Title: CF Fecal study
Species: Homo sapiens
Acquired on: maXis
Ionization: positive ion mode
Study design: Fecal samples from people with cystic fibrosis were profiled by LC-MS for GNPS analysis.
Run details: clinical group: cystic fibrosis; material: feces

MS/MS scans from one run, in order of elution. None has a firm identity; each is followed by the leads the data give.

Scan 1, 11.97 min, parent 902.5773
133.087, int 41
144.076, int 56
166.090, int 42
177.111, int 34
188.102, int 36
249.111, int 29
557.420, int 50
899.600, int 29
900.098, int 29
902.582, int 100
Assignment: By mass alone: 144.076 C5H10N3O2+, 133.087 C6H13O3+. No confident formula. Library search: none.

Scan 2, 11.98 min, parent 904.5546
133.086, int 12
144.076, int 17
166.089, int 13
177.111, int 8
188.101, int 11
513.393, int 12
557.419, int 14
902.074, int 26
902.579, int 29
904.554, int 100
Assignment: By mass alone: 144.076 C5H10N3O2+. No confident formula. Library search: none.

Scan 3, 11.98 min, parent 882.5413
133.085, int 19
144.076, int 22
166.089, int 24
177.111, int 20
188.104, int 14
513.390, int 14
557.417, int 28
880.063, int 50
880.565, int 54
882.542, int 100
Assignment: By mass alone: 144.076 C5H10N3O2+. No confident formula. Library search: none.

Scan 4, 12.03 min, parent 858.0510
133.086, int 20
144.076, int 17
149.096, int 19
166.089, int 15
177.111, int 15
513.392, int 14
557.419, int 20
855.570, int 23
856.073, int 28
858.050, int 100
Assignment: By mass alone: 149.096 C10H13O+. No confident formula. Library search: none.

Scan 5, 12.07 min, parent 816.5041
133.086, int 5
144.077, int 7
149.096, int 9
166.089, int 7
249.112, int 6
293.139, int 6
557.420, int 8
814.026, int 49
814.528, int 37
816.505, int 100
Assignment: By mass alone: 149.096 C10H13O+, 133.086 C6H13O3+. No confident formula. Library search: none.

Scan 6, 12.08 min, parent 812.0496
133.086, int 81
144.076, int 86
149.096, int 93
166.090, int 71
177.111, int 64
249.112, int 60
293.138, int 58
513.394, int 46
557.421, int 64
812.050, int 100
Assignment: By mass alone: 133.086 C6H13O3+. No confident formula. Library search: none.

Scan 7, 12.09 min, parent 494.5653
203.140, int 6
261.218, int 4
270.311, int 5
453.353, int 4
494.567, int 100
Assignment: Best ion formula, uncertain: C34H72N+.

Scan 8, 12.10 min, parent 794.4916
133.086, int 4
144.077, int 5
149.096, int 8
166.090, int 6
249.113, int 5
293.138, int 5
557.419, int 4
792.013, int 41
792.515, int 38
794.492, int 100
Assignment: By mass alone: 149.096 C10H13O+, 133.086 C6H13O3+. No confident formula. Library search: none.

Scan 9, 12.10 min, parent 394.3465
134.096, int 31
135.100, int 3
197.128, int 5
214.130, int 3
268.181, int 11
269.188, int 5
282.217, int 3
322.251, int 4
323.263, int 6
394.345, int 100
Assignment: Likely DODPA, CC(C)(C)CC(C)(C)c1ccc(Nc2ccc(C(C)(C)CC(C)(C)C)cc2)cc1 (C28H43N, [M+H]+). Estimated probability 0.75.
Peaks: 134.096: C9H12N+; 322.251: C23H32N+ (piece *C(C)(C)c1ccc(Nc2ccc(C(C)(C)CC(C)(C)C)cc2)cc1); 394.345: precursor
Possible structures for C28H43N [M+H]+ (probability): DODPA, CC(C)(C)CC(C)(C)c1ccc(Nc2ccc(C(C)(C)CC(C)(C)C)cc2)cc1: 0.75; CCC(C)CC(C)(C)c1ccc(Nc2ccc(C(C)(C)CC(C)(C)C)cc2)cc1: 0.07; something else: 0.18

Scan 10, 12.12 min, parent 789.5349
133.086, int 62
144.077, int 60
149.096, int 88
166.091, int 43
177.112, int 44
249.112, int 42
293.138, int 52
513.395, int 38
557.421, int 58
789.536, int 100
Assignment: By mass alone: 149.096 C10H13O+, 133.086 C6H13O3+. No confident formula. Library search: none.

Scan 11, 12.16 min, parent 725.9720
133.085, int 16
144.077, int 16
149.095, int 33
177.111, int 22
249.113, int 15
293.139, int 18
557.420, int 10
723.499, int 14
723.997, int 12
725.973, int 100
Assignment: No confident formula. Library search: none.

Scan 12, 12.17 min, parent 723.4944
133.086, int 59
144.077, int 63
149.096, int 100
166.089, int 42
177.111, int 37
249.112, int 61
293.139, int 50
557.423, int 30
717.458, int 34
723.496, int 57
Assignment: Ranked ion formulas (unconfirmed): C41H72O8P+, score 0.21. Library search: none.

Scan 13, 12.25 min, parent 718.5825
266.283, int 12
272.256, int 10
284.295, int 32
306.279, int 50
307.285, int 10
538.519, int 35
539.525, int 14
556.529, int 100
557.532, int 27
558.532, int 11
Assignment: A weak lead: HexCer 34:0;O3, C40H79NO9, [M+H]+. Estimated probability 0.63.
Peaks: 266.283: C18H36N+; 272.256: C16H34NO2+; 284.295: C18H38NO+; 306.279: C20H36NO+; 538.519: C34H68NO3+ (C6H12O6 lost); 556.529: C34H70NO4+ (C6H10O5 lost)

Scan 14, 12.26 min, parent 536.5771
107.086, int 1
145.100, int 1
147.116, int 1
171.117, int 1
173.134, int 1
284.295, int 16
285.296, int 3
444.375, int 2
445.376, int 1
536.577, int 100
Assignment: [M+H]+ of C36H73NO; a weak lead is N-octadecyloctadecanamide, CCCCCCCCCCCCCCCCCCNC(=O)CCCCCCCCCCCCCCCCC or something close to it. Estimated probability 0.54.
Peaks: 107.086: C8H11+; 284.295: C18H38NO+; 536.577: precursor
Possible structures for C36H73NO [M+H]+ (probability): N-octadecyloctadecanamide, CCCCCCCCCCCCCCCCCCNC(=O)CCCCCCCCCCCCCCCCC: 0.54; 16-methyl-N-(16-methylheptadecyl)heptadecanamide, CC(C)CCCCCCCCCCCCCCCNC(=O)CCCCCCCCCCCCCCC(C)C: 0.09; N-octadecan-3-yloctadecanamide, CCCCCCCCCCCCCCCCCC(=O)NC(CC)CCCCCCCCCCCCCCC: 0.04; something else: 0.33

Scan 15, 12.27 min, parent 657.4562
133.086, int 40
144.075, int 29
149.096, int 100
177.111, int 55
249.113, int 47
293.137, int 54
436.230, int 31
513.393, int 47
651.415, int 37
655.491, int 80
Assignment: By mass alone: 133.086 C6H13O3+. No confident formula. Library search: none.

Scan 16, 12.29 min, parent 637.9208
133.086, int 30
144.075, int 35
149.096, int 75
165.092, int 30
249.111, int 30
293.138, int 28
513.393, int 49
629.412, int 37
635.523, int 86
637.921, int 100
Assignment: By mass alone: 133.086 C6H13O3+. No confident formula. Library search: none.

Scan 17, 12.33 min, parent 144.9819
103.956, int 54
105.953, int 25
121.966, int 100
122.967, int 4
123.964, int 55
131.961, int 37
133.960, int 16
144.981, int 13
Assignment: Reads as inorganic or metal-containing ion. Estimated probability 0.80.

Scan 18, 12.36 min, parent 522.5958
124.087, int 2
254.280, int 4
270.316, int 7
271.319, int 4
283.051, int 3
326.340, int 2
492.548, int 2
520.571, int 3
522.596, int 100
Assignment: Best ion formula, uncertain: C36H76N+.

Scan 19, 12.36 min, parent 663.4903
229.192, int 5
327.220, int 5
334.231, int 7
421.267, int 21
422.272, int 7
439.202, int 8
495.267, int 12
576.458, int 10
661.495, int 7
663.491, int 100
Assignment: Ion formula C36H68N2NaO7+; adduct and structure open. A better scan would help confirm this.

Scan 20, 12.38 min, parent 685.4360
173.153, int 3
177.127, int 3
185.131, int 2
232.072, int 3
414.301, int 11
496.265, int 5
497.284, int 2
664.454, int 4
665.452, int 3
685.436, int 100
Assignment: Best ion formula, uncertain: C42H63NaO4P+. Another ion of the same compound would help confirm this.

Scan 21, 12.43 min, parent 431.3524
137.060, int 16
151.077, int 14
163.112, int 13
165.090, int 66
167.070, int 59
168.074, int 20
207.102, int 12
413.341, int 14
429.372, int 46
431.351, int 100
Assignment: Best ion formula, uncertain: C28H47O3+. Estimated probability 0.82.
Peaks: 137.060: C8H9O2+; 163.112: C11H15O+; 165.090: C10H13O2+; 167.070: C9H11O3+; 207.102: C12H15O3+; 413.341: C28H45O2+ (H2O lost); 431.351: precursor

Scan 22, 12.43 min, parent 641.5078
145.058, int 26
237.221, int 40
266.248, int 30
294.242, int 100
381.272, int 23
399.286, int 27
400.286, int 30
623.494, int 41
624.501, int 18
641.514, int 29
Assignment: Ion C36H69N2O7+, likely [M+H]+ of C36H68N2O7; structure open. Estimated probability 0.96.
Peaks: 237.221: C16H29O+; 266.248: C17H32NO+; 294.242: C18H32NO2+; 381.272: C21H37N2O4+; 399.286: C21H39N2O5+; 623.494: C36H67N2O6+ (H2O lost); 641.514: precursor
Possible structures for C36H68N2O7 [M+H]+ (probability): Topostin D (D640), CCCCCCCCCCCCCC(CC(=O)NCC(=O)NC(CO)C(=O)O)OC(=O)CCCCCCCCCCCC(C)C: 0.14; CC(C)CCCCCCCCCCCC(=O)OC(CCCCCCCCCCC(C)C)CC(=O)NCC(=O)NC(CO)C(=O)O: 0.14; NAGlySer 15:0/16:0, CCCCCCCCCCCCCCC(=O)OC(CCCCCCCC)CCCCCCC(=O)NCC(=O)NC(CO)C(=O)O: 0.04; something else: 0.68

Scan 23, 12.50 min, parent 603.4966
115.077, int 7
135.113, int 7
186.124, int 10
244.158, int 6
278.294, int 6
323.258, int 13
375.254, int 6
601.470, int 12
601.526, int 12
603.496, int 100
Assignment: Ion formula C36H68NaO5+; adduct and structure open. A better scan would help confirm this.

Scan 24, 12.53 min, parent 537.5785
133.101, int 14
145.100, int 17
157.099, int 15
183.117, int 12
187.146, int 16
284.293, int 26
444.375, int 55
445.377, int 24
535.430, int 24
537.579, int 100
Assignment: Best ion formula, uncertain: C36H74NO+. The selected precursor is its M+1 isotope peak.

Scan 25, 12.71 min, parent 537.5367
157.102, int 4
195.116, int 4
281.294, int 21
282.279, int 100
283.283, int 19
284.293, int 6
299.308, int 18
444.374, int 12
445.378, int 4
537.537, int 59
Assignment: [M+H]+ of C34H68N2O2; a weak lead is N-[2-(hexadecanoylamino)ethyl]hexadecanamide, CCCCCCCCCCCCCCCC(=O)NCCNC(=O)CCCCCCCCCCCCCCC or something close to it. Estimated probability 0.64.
Peaks: 281.294: C18H37N2+; 282.279: C18H36NO+; 284.293: C18H38NO+; 537.537: precursor
Possible structures for C34H68N2O2 [M+H]+ (probability): N-[2-(hexadecanoylamino)ethyl]hexadecanamide, CCCCCCCCCCCCCCCC(=O)NCCNC(=O)CCCCCCCCCCCCCCC: 0.64; something else: 0.36

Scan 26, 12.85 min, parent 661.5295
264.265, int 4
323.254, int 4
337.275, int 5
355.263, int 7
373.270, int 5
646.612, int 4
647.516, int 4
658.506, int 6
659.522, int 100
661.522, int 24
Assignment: Reads as inorganic or metal-containing ion. Estimated probability 0.80.

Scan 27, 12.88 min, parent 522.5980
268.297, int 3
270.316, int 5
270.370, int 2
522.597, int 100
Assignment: Ion formula C36H76N+; adduct and structure open. A better scan would help confirm this.

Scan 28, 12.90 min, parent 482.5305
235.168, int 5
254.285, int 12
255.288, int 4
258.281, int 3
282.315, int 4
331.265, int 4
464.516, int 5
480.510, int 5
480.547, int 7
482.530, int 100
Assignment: Best ion formula, uncertain: C32H68NO+. A better scan would help confirm this.

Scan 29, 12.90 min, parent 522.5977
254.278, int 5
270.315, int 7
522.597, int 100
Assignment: Ion formula C36H76N+; adduct and structure open. Likely class: Organonitrogen compounds. A better scan would help confirm this. Estimated probability 0.90.
Peaks: 270.315: C18H40N+; 522.597: precursor

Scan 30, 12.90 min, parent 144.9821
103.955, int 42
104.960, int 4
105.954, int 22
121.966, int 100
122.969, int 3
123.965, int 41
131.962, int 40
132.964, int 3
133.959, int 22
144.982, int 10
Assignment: Reads as inorganic or metal-containing ion. Estimated probability 0.80.

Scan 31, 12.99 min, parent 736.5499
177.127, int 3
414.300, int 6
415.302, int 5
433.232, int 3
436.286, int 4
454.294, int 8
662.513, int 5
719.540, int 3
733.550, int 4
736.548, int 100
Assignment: Best ion formula, uncertain: C44H75NNaO6+. Estimated probability 0.56.
Peaks: 177.127: C12H17O+; 414.300: C26H40NO3+; 415.302: C21H44NaO6+; 719.540: C44H74NNaO5+•; 736.548: precursor

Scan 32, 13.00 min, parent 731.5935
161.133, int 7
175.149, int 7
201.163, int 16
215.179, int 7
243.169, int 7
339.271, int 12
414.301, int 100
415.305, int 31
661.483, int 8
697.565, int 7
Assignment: Ion C44H79N2O6+, likely [M+NH4]+ of C44H75NO6; structure open. Estimated probability 0.90.
Peaks: 161.133: C12H17+; 175.149: C13H19+; 201.163: C15H21+; 215.179: C16H23+; 243.169: C12H23N2O3+; 414.301: C26H40NO3+
Possible structures for C44H75NO6 [M+NH4]+ (probability): CCCCCCCCC=CCCCCCCCC(=O)OC1CCC2(C)C(C1)CC(O)C1C2CCC2(C)C(C(C)CCC(=O)NCC(=O)O)CCC12 (in silico): 0.05; CCCCCCCCC=CCCCCCCCC(=O)OC1CCC2(C)C(CCC3C2CC(O)C2(C)C(C(C)CCC(=O)NCC(=O)O)CCC32)C1 (in silico): 0.05; something else: 0.90

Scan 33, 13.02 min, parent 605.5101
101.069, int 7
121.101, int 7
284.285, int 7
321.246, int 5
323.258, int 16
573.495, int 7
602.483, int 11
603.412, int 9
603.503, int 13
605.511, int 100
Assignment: Ion formula C36H70NaO5+; adduct and structure open. Another ion of the same compound would help confirm this.

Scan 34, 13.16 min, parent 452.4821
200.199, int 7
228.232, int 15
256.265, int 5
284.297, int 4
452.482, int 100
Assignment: [M+H]+ of C30H61NO; a weak lead is N-hexadecyltetradecanamide, CCCCCCCCCCCCCCCCNC(=O)CCCCCCCCCCCCC or something close to it. Estimated probability 0.52.
Peaks: 200.199: C12H26NO+; 228.232: C14H30NO+; 452.482: precursor
Possible structures for C30H61NO [M+H]+ (probability): N-hexadecyltetradecanamide, CCCCCCCCCCCCCCCCNC(=O)CCCCCCCCCCCCC: 0.36; N-octadecyldodecanamide, CCCCCCCCCCCCCCCCCCNC(=O)CCCCCCCCCCC: 0.33; N-tetradecylhexadecanamide, CCCCCCCCCCCCCCCC(=O)NCCCCCCCCCCCCCC: 0.11; something else: 0.20
